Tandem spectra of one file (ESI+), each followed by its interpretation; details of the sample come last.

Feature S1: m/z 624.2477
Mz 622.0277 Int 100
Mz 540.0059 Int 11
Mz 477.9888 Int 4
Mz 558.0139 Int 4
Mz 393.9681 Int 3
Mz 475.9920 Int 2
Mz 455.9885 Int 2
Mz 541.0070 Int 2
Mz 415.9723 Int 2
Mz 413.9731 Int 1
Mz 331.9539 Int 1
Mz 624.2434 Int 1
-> Ion formula C29H39N5NaO7S+; adduct and structure open. This ion alone may not settle the call. Much of the strong signal is not assigned to this ion. It comes off at 296 s.

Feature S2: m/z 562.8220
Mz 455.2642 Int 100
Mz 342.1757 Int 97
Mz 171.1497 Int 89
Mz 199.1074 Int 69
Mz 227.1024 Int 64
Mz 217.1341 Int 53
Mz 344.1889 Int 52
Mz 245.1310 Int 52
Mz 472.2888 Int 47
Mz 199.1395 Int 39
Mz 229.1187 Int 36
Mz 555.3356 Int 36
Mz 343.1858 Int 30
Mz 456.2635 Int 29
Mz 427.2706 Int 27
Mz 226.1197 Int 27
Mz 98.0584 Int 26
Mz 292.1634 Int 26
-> No formula scored well. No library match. It comes off at 300 s.

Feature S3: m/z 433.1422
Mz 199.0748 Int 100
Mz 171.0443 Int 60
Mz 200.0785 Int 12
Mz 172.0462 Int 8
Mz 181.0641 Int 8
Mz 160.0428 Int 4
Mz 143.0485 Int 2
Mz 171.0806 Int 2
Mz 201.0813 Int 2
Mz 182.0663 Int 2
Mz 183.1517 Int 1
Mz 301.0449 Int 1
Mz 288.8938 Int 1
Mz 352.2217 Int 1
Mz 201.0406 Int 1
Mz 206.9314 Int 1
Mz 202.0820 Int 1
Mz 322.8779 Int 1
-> [M+H]+ of C21H24N2O6S, probably CCOc1ccc2ccccc2c1C(=O)NC(C(=O)O)C1NC(C(=O)O)C(C)(C)S1. It comes off at 315 s.
Possible structures for C21H24N2O6S [M+H]+ (probability): CCOc1ccc2ccccc2c1C(=O)NC(C(=O)O)C1NC(C(=O)O)C(C)(C)S1: 0.70 | not listed: 0.30

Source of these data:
Sample origin: Staphylococcus aureus
Instrument: impact
Study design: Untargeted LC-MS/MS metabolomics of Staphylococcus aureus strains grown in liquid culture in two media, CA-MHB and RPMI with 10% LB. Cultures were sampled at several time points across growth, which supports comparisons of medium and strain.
Run details: medium: RPMI + 10% LB; strain: LAC; method: positive polarity, MS2; time: 3.0 h
Dataset: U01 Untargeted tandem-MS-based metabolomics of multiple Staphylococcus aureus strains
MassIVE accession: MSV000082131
